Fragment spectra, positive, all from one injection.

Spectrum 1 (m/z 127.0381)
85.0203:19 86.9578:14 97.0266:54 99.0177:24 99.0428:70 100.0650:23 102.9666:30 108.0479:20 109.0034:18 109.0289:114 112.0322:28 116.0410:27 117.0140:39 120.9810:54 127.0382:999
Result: Precursor loses CO to 99.0428, CH2O to 97.0266. Tentative composition C6H7O3+. May be an in-source fragment. It comes off at 6.5 min.

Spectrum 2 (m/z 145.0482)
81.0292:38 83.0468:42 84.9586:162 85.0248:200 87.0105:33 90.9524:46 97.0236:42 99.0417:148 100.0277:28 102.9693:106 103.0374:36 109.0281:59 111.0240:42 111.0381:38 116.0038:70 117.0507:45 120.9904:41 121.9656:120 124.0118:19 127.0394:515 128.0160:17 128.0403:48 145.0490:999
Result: Precursor loses 2 H2O to 109.0281, CH2O2 to 99.0417. Tentative composition C6H9O4+. May be an in-source fragment. It comes off at 6.8 min.

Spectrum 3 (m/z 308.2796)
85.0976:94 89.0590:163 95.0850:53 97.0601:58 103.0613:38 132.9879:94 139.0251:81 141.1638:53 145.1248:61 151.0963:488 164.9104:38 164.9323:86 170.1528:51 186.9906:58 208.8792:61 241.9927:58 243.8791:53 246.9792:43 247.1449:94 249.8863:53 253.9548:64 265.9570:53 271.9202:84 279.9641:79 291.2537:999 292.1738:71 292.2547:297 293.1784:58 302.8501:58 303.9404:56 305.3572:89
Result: Precursor loses NH3 to 291.2537. Tentative composition C16H38NO4+. The call may need more than this one scan. It comes off at 6.9 min.
Possible structures for C16H34O4 [M+NH4]+ (probability): 0.21 2-[2-(2-decoxyethoxy)ethoxy]ethanol, CCCCCCCCCCOCCOCCOCCO | 0.10 2-[2-(2-decan-2-yloxyethoxy)ethoxy]ethanol, CCCCCCCCC(C)OCCOCCOCCO | 0.69 other

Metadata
Organism: Homo sapiens
Instrument: maXis
Sample metadata: blank or medium control
Extract: ethyl acetate and methanol
Method: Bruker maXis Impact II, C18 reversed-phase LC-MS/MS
Clinical group: cystic fibrosis
Material: sputum
Title: Longitudinal CF Sputum Samples
Keywords: Cystic Fibrosis
